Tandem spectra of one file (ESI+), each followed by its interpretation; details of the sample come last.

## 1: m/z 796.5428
796.542 = 100 precursor / 793.519 = 1 / 781.532 = 1 / 780.521 = 7 / 779.515 = 7 C40H75O14+ / 567.281 = 1 / 435.219 = 1 / 278.204 = 1 / 277.216 = 6 C18H29O2+ / 233.189 = 7 C16H25O+ / 177.110 = 3 C8H17O4+ / 165.089 = 2 C10H13O2+ / 155.067 = 1 / 149.097 = 1 / 147.081 = 2 C10H11O+ / 133.084 = 4 C6H13O3+ / 121.066 = 2 / 89.060 = 5 C4H9O2+
ID: [M+NH4]+ of C40H74O14; a weak lead is Triton X-100.13, CC(C)(C)CC(C)(C)c1ccc(OCCOCCOCCOCCOCCOCCOCCOCCOCCOCCOCCOCCOCCO)cc1 or something close to it. This scan alone may not settle the call. Retention time: 7.7 min.
Structure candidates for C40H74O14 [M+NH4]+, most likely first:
  Triton X-100.13, CC(C)(C)CC(C)(C)c1ccc(OCCOCCOCCOCCOCCOCCOCCOCCOCCOCCOCCOCCOCCO)cc1 (30%)
  CCCCCCCCc1ccc(OCCOCCOCCOCCOCCOCCOCCOCCOCCOCCOCCOCCOCCO)cc1 (12%)
  something else (58%)

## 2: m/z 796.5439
796.543 = 100 precursor / 781.509 = 2 / 780.512 = 8 C39H74NO14+ / 779.514 = 14 C40H75O14+ / 375.194 = 2 C25H27O3+ / 277.217 = 9 C18H29O2+ / 275.241 = 3 / 233.190 = 9 C16H25O+ / 215.085 = 2 C17H11+ / 177.111 = 7 C8H17O4+ / 175.094 = 3 C8H15O4+ / 149.096 = 3 C10H13O+ / 133.084 = 13 C6H13O3+ / 131.061 = 3 / 121.064 = 6 C8H9O+ / 121.045 = 2 / 89.058 = 10 C4H9O2+ / 87.044 = 5 C4H7O2+
ID: Composition C40H78NO14+; not identified further. This scan alone may not settle the call. Retention time: 7.6 min.

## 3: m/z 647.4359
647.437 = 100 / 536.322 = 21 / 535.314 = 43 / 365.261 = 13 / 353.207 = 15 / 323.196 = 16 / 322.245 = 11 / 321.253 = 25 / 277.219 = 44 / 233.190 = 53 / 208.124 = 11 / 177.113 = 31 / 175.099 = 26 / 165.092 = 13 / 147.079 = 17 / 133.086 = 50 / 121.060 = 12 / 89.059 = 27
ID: Tentative composition C34H63O11+. Retention time: 7.7 min.

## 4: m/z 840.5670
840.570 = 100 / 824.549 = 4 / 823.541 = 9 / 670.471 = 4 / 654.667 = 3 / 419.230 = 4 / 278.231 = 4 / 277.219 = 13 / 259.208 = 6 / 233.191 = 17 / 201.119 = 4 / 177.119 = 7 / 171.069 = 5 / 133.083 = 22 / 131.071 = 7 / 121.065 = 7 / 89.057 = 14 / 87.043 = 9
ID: Composition C42H82NO15+; not identified further. This scan alone may not settle the call. Retention time: 7.7 min.

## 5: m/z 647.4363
647.432 = 79 precursor / 535.312 = 29 C26H47O11+ / 497.907 = 15 / 409.303 = 15 / 321.244 = 44 / 304.236 = 16 / 278.220 = 28 / 277.215 = 56 C18H29O2+ / 265.165 = 18 C12H25O6+ / 233.190 = 86 C16H25O+ / 221.136 = 21 C10H21O5+ / 177.111 = 40 C8H17O4+ / 166.093 = 18 / 134.085 = 17 / 133.084 = 100 / 131.071 = 29 C6H11O3+ / 121.062 = 18 / 89.059 = 64 C4H9O2+
ID: Tentative composition C34H63O11+. Retention time: 7.7 min.
Structure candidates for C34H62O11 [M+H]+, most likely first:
  CC(C)(C)c1ccc(OCCOCCOCCOCCOCCOCCOCCOCCOCCOCCO)c(C(C)(C)C)c1 (15%)
  Oxtoxynol-10, CC(C)(C)CC(C)(C)c1ccc(OCCOCCOCCOCCOCCOCCOCCOCCOCCOCCO)cc1 (13%)
  CCCCCCCCc1ccc(OCCOCCOCCOCCOCCOCCOCCOCCOCCOCCO)cc1 (5%)
  CC(C)CCCCCc1ccc(OCCOCCOCCOCCOCCOCCOCCOCCOCCOCCO)cc1 (4%)
  something else (63%)

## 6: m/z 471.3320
471.330 = 69 precursor / 469.236 = 11 / 464.821 = 15 / 425.664 = 13 / 409.252 = 15 / 408.752 = 19 / 360.206 = 11 / 359.205 = 100 C18H31O7+ / 277.213 = 10 C18H29O2+ / 253.140 = 13 / 233.189 = 13 C16H25O+ / 233.172 = 11 C12H25O4+ / 209.114 = 18 C12H17O3+ / 177.122 = 14 / 165.090 = 24 C10H13O2+ / 147.076 = 11 / 133.081 = 19 / 121.064 = 15 C8H9O+
ID: Tentative composition C26H47O7+. This scan alone may not settle the call. Retention time: 7.8 min.
Structure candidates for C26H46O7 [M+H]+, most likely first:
  CC(C)(C)CC(C)(C)c1ccc(OCCOCCOCCOCCOCCOCCO)cc1 (15%)
  CCCCCCCCc1ccc(OCCOCCOCCOCCOCCOCCO)cc1 (7%)
  CCCCCCCCOCCOCCOCCOCCOCCOCCOc1ccccc1 (5%)
  CC(C)CCCCCc1ccccc1OCCOCCOCCOCCOCCOCCO (4%)
  something else (69%)

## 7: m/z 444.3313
444.331 = 31 precursor / 429.307 = 6 / 428.307 = 27 / 427.304 = 100 C24H43O6+ / 317.187 = 4 / 316.184 = 6 / 315.178 = 70 C16H27O6+ / 315.130 = 4 / 278.212 = 4 / 277.212 = 10 / 233.188 = 5 C16H25O+ / 210.117 = 4 / 177.112 = 5 / 165.090 = 9 C10H13O2+ / 147.078 = 4 / 133.085 = 7 / 121.064 = 7 C8H9O+ / 89.059 = 8
ID: [M+NH4]+ of C24H42O6, probably CC(C)(C)CC(C)(C)c1ccc(OCCOCCOCCOCCOCCO)cc1. Retention time: 7.6 min.
Structure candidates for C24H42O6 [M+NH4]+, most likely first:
  CC(C)(C)CC(C)(C)c1ccc(OCCOCCOCCOCCOCCO)cc1 (74%)
  CCCCCC(C)(C)c1ccc(OCCOCCOCCOCCOCCO)cc1 (5%)
  something else (21%)

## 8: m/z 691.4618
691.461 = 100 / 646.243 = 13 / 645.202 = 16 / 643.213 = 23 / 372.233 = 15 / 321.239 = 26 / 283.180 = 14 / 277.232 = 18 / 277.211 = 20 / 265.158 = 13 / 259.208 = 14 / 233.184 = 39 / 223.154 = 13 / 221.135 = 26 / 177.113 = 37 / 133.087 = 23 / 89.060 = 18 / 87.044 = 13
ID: Tentative composition C36H67O12+. This scan alone may not settle the call. Retention time: 7.7 min.

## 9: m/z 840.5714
840.570 = 100 precursor / 824.543 = 6 / 823.534 = 11 C42H79O15+ / 532.888 = 3 / 519.856 = 3 / 353.210 = 2 C23H29O3+ / 277.218 = 4 C18H29O2+ / 233.189 = 7 C16H25O+ / 229.162 = 2 / 202.085 = 2 C12H12NO2+ / 191.113 = 2 / 177.110 = 6 C8H17O4+ / 150.075 = 2 C5H12NO4+ / 149.096 = 3 C10H13O+ / 142.090 = 2 / 133.086 = 5 C6H13O3+ / 121.064 = 6 C8H9O+ / 89.058 = 6 C4H9O2+
ID: Ion C42H82NO15+, likely [M+NH4]+ of C42H78O15; structure open. This scan alone may not settle the call. Retention time: 7.7 min.
Structure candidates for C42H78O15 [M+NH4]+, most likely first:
  Triton X-100.14, CC(C)(C)CC(C)(C)c1ccc(OCCOCCOCCOCCOCCOCCOCCOCCOCCOCCOCCOCCOCCOCCO)cc1 (30%)
  CCCCCCCCc1ccc(OCCOCCOCCOCCOCCOCCOCCOCCOCCOCCOCCOCCOCCOCCO)cc1 (9%)
  something else (61%)

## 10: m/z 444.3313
444.328 = 35 precursor / 429.303 = 5 / 428.309 = 24 / 427.305 = 100 C24H43O6+ / 317.183 = 4 / 316.183 = 16 / 315.179 = 70 C16H27O6+ / 277.217 = 13 / 233.193 = 10 / 209.125 = 4 / 209.107 = 3 / 177.110 = 11 / 165.091 = 10 C10H13O2+ / 134.089 = 4 / 133.085 = 21 / 122.066 = 3 / 121.064 = 22 C8H9O+ / 89.060 = 15
ID: [M+NH4]+ of C24H42O6, probably CC(C)(C)CC(C)(C)c1ccc(OCCOCCOCCOCCOCCO)cc1. Retention time: 7.6 min.
Structure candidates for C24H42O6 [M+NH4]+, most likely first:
  CC(C)(C)CC(C)(C)c1ccc(OCCOCCOCCOCCOCCO)cc1 (73%)
  CCCCCC(C)(C)c1ccc(OCCOCCOCCOCCOCCO)cc1 (5%)
  something else (22%)

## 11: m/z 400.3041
400.306 = 11 precursor / 384.283 = 12 / 383.278 = 49 C22H39O5+ / 383.229 = 6 / 346.250 = 6 / 329.953 = 5 / 278.979 = 5 / 272.147 = 5 C13H22NO5+ / 271.153 = 100 C14H23O5+ / 251.017 = 6 / 233.135 = 6 / 227.132 = 5 / 209.117 = 6 C12H17O3+ / 177.114 = 13 / 165.090 = 21 C10H13O2+ / 133.086 = 8 / 121.063 = 21 C8H9O+ / 89.059 = 9
ID: [M+NH4]+ of C22H38O5; best candidate, uncertain: Triton X-45(n=4), CC(C)(C)CC(C)(C)c1ccc(OCCOCCOCCOCCO)cc1. Retention time: 7.8 min.
Structure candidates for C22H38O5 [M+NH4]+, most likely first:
  Triton X-45(n=4), CC(C)(C)CC(C)(C)c1ccc(OCCOCCOCCOCCO)cc1 (65%)
  CCCCCC(C)(C)c1ccc(OCCOCCOCCOCCO)cc1 (3%)
  something else (32%)

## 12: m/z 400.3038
384.282 = 22 / 383.281 = 51 C22H39O5+ / 359.961 = 5 / 354.197 = 6 / 325.257 = 7 / 309.192 = 6 / 272.157 = 6 / 272.085 = 8 / 271.152 = 100 C14H23O5+ / 250.982 = 6 / 227.145 = 6 / 209.115 = 6 C12H17O3+ / 198.089 = 6 / 165.088 = 5 / 121.063 = 14 C8H9O+ / 118.093 = 6 / 113.130 = 5 / 89.053 = 5
ID: [M+NH4]+ of C22H38O5; best candidate, uncertain: Triton X-45(n=4), CC(C)(C)CC(C)(C)c1ccc(OCCOCCOCCOCCO)cc1. This scan alone may not settle the call. Retention time: 7.7 min.
Structure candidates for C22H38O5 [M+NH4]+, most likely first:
  Triton X-45(n=4), CC(C)(C)CC(C)(C)c1ccc(OCCOCCOCCOCCO)cc1 (52%)
  something else (48%)

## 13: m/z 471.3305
471.331 = 100 precursor / 442.928 = 14 / 359.205 = 97 C18H31O7+ / 347.080 = 23 / 278.226 = 17 / 277.216 = 73 C18H29O2+ / 271.150 = 19 C14H23O5+ / 265.151 = 15 / 235.137 = 14 / 233.188 = 16 C16H25O+ / 221.135 = 19 / 177.109 = 23 / 165.092 = 19 / 150.068 = 23 / 148.073 = 15 / 133.086 = 28 / 121.064 = 51 C8H9O+ / 89.060 = 43
ID: Tentative composition C26H47O7+. This scan alone may not settle the call. Retention time: 7.7 min.
Structure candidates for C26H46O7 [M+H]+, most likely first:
  CC(C)(C)CC(C)(C)c1ccc(OCCOCCOCCOCCOCCOCCO)cc1 (15%)
  CCCCCCCCc1ccc(OCCOCCOCCOCCOCCOCCO)cc1 (7%)
  CCCCCCCCOCCOCCOCCOCCOCCOCCOc1ccccc1 (5%)
  CC(C)CCCCCc1ccccc1OCCOCCOCCOCCOCCOCCO (4%)
  something else (69%)

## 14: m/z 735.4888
735.487 = 100 precursor / 669.407 = 12 / 623.375 = 14 / 502.588 = 11 / 405.076 = 13 / 341.193 = 12 C18H29O6+ / 278.220 = 21 / 265.167 = 12 / 255.160 = 19 C14H23O4+ / 219.138 = 11 C14H19O2+ / 209.116 = 17 C12H17O3+ / 177.109 = 22 / 147.082 = 19 / 135.116 = 12 C10H15+ / 133.085 = 31 C6H13O3+ / 121.063 = 16 C8H9O+ / 119.048 = 16 C8H7O+ / 89.060 = 42 C4H9O2+
ID: Tentative composition C38H71O13+. Retention time: 7.8 min.
Structure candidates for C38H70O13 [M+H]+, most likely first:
  CCCCCCCCc1ccc(OCCOCCOCCOCCOCCOCCOCCOCCOCCOCCOCCOCCO)cc1 (14%)
  CC(C)(C)CC(C)(C)c1ccc(OCCOCCOCCOCCOCCOCCOCCOCCOCCOCCOCCOCCO)cc1 (9%)
  CC(C)(C)CC(C)(C)OCCOCCOCCOCCOCCOCCOCCOCCOCCOCCOCCOCCOc1ccccc1 (4%)
  something else (73%)

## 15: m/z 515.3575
515.359 = 100 precursor / 457.193 = 13 / 404.245 = 25 / 403.232 = 73 C20H35O8+ / 321.229 = 10 C16H33O6+ / 278.217 = 15 / 277.210 = 39 / 265.164 = 24 C12H25O6+ / 233.188 = 17 C16H25O+ / 177.123 = 22 / 175.100 = 10 / 150.070 = 10 / 149.130 = 10 / 147.080 = 20 C10H11O+ / 134.093 = 11 / 133.086 = 46 / 131.071 = 10 C6H11O3+ / 89.059 = 46
ID: Tentative composition C28H51O8+. Retention time: 7.7 min.
Structure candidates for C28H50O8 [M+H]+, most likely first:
  CC(C)(C)CC(C)(C)c1ccc(OCCOCCOCCOCCOCCOCCOCCO)cc1 (38%)
  CCCCCCCCc1ccc(OCCOCCOCCOCCOCCOCCOCCO)cc1 (5%)
  CCCCCC(C)(C)c1ccc(OCCOCCOCCOCCOCCOCCOCCO)cc1 (4%)
  something else (53%)

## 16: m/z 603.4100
603.413 = 93 precursor / 600.465 = 8 / 515.364 = 9 / 492.290 = 9 / 491.288 = 28 / 321.236 = 12 / 278.215 = 12 / 277.213 = 51 C18H29O2+ / 265.165 = 10 C12H25O6+ / 233.184 = 26 / 221.137 = 14 C10H21O5+ / 177.111 = 25 C8H17O4+ / 175.096 = 20 C8H15O4+ / 165.091 = 8 C10H13O2+ / 133.084 = 100 C6H13O3+ / 121.065 = 12 C8H9O+ / 89.059 = 43 C4H9O2+ / 87.045 = 8
ID: Ion C32H59O10+, likely [M+H]+ of C32H58O10; structure open. This scan alone may not settle the call. Retention time: 7.6 min.
Structure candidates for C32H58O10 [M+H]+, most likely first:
  Igepal CA, CC(C)(C)CC(C)(C)c1ccc(OCCOCCOCCOCCOCCOCCOCCOCCOCCO)cc1 (21%)
  something else (79%)

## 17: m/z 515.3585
515.356 = 93 precursor / 508.841 = 11 / 472.329 = 14 / 404.238 = 17 / 403.233 = 100 C20H35O8+ / 367.165 = 14 / 315.182 = 14 / 277.222 = 35 / 271.159 = 12 / 233.188 = 35 C16H25O+ / 221.143 = 21 / 177.113 = 19 / 165.089 = 15 C10H13O2+ / 147.081 = 11 C10H11O+ / 133.085 = 60 / 131.069 = 26 C6H11O3+ / 121.062 = 23 / 89.057 = 23
ID: Tentative composition C28H51O8+. Retention time: 7.6 min.
Structure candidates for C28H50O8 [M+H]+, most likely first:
  CC(C)(C)CC(C)(C)c1ccc(OCCOCCOCCOCCOCCOCCOCCO)cc1 (22%)
  CCCCCCCCc1ccc(OCCOCCOCCOCCOCCOCCOCCO)cc1 (10%)
  CCCCCC(C)(C)c1ccc(OCCOCCOCCOCCOCCOCCOCCO)cc1 (9%)
  CC(C)CCCCCOCCOCCOCCOCCOCCOCCOCCOc1ccccc1 (4%)
  CCCCCCCCCc1ccc(O)c(COCCOCCOCCOCCOCCOCCO)c1 (4%)
  something else (51%)

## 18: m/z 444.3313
444.332 = 43 precursor / 428.304 = 18 / 427.304 = 100 C24H43O6+ / 321.239 = 5 / 316.182 = 12 / 315.180 = 63 C16H27O6+ / 277.217 = 9 / 234.192 = 4 / 233.192 = 11 / 227.148 = 4 / 227.125 = 7 C12H19O4+ / 209.116 = 9 C12H17O3+ / 177.122 = 6 / 166.095 = 4 / 165.090 = 12 C10H13O2+ / 133.085 = 13 / 121.062 = 15 / 89.060 = 15
ID: [M+NH4]+ of C24H42O6, probably CC(C)(C)CC(C)(C)c1ccc(OCCOCCOCCOCCOCCO)cc1. Retention time: 7.6 min.
Structure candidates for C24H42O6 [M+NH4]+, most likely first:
  CC(C)(C)CC(C)(C)c1ccc(OCCOCCOCCOCCOCCO)cc1 (74%)
  CCCCCC(C)(C)c1ccc(OCCOCCOCCOCCOCCO)cc1 (5%)
  something else (21%)

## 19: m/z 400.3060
386.286 = 7 C21H40NO5+ / 384.305 = 6 / 383.280 = 65 C22H39O5+ / 382.262 = 7 / 293.130 = 7 / 273.174 = 6 / 271.152 = 100 C14H23O5+ / 177.124 = 6 / 177.104 = 9 / 177.005 = 6 / 165.089 = 12 C10H13O2+ / 160.076 = 7 C10H10NO+ / 149.097 = 6 C10H13O+ / 147.082 = 6 / 135.077 = 6 / 133.084 = 10 / 121.067 = 10 / 89.070 = 6
ID: [M+NH4]+ of C22H38O5; best candidate, uncertain: Triton X-45(n=4), CC(C)(C)CC(C)(C)c1ccc(OCCOCCOCCOCCO)cc1. This scan alone may not settle the call. Retention time: 7.8 min.
Structure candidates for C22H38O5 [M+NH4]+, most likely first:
  Triton X-45(n=4), CC(C)(C)CC(C)(C)c1ccc(OCCOCCOCCOCCO)cc1 (52%)
  something else (48%)

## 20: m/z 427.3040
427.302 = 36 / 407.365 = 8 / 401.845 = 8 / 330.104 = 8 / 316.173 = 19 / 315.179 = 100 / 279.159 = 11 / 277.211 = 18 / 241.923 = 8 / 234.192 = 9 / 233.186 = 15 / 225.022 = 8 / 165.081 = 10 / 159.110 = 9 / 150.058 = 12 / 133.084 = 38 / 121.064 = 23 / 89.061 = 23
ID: Composition C24H43O6+; not identified further. Another ion of the same compound would help confirm this. Retention time: 7.8 min.

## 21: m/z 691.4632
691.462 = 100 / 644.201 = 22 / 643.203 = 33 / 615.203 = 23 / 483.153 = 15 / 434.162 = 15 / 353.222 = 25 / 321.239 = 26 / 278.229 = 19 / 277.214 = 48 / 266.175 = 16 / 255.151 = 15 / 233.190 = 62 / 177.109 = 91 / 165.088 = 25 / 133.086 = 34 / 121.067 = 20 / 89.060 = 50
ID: Tentative composition C36H67O12+. Retention time: 7.7 min.

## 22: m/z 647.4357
647.435 = 100 precursor / 536.312 = 20 / 535.308 = 17 C26H47O11+ / 327.193 = 11 C21H27O3+ / 321.244 = 28 C20H33O3+ / 278.216 = 9 / 277.219 = 21 / 233.189 = 39 C16H25O+ / 221.138 = 13 C10H21O5+ / 178.115 = 9 / 177.115 = 26 / 177.089 = 10 C11H13O2+ / 175.103 = 11 / 166.094 = 8 / 134.090 = 9 / 133.085 = 38 C6H13O3+ / 89.058 = 46 C4H9O2+ / 87.044 = 22 C4H7O2+
ID: Tentative composition C34H63O11+. Retention time: 7.6 min.
Structure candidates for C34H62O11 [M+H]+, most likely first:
  Oxtoxynol-10, CC(C)(C)CC(C)(C)c1ccc(OCCOCCOCCOCCOCCOCCOCCOCCOCCOCCO)cc1 (14%)
  CC(C)(C)c1ccc(OCCOCCOCCOCCOCCOCCOCCOCCOCCOCCO)c(C(C)(C)C)c1 (13%)
  CCCCCCCCc1ccc(C(O)COCCOCCOCCOCCOCCOCCOCCOCCOCCO)cc1 (6%)
  CCCCCCCCc1ccc(OCCOCCOCCOCCOCCOCCOCCOCCOCCOCCO)cc1 (4%)
  CC(C)CCCCCc1ccc(OCCOCCOCCOCCOCCOCCOCCOCCOCCOCCO)cc1 (3%)
  something else (60%)

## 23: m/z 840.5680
840.565 = 100 precursor / 824.532 = 4 C41H78NO15+ / 823.541 = 12 C42H79O15+ / 819.479 = 4 / 791.448 = 5 / 718.448 = 4 / 419.215 = 4 / 307.234 = 4 / 287.138 = 6 / 278.215 = 4 / 277.212 = 6 / 233.190 = 18 C16H25O+ / 177.112 = 4 C8H17O4+ / 165.091 = 7 C10H13O2+ / 162.104 = 4 / 133.086 = 9 C6H13O3+ / 121.062 = 10 / 89.058 = 12
ID: Composition C42H82NO15+; not identified further. This scan alone may not settle the call. Retention time: 7.7 min.

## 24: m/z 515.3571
515.358 = 100 precursor / 456.285 = 9 / 403.232 = 70 C20H35O8+ / 321.234 = 12 / 315.176 = 8 C16H27O6+ / 278.220 = 16 / 277.213 = 32 C18H29O2+ / 233.188 = 51 C16H25O+ / 221.141 = 10 / 209.115 = 10 C12H17O3+ / 177.110 = 32 / 165.094 = 21 / 147.079 = 8 C10H11O+ / 133.082 = 50 / 131.073 = 12 / 121.065 = 19 C8H9O+ / 103.052 = 9 / 89.060 = 43
ID: Tentative composition C28H51O8+. Retention time: 7.6 min.
Structure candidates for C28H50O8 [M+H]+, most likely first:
  CC(C)(C)CC(C)(C)c1ccc(OCCOCCOCCOCCOCCOCCOCCO)cc1 (19%)
  CCCCCCCCc1ccc(OCCOCCOCCOCCOCCOCCOCCO)cc1 (16%)
  CCCCCCCCCc1ccc(O)c(COCCOCCOCCOCCOCCOCCO)c1 (3%)
  something else (62%)

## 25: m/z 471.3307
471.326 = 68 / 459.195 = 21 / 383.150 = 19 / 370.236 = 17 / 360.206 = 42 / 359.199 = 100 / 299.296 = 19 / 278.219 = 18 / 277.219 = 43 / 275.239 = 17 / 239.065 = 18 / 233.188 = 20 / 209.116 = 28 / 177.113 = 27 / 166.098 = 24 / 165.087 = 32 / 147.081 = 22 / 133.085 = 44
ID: Tentative composition C26H47O7+. This scan alone may not settle the call. Retention time: 7.7 min.

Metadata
Source: Citrus sinensis
Instrument: maXis 4G
Run details: extract: ethanol (100%); material: leaf
Project: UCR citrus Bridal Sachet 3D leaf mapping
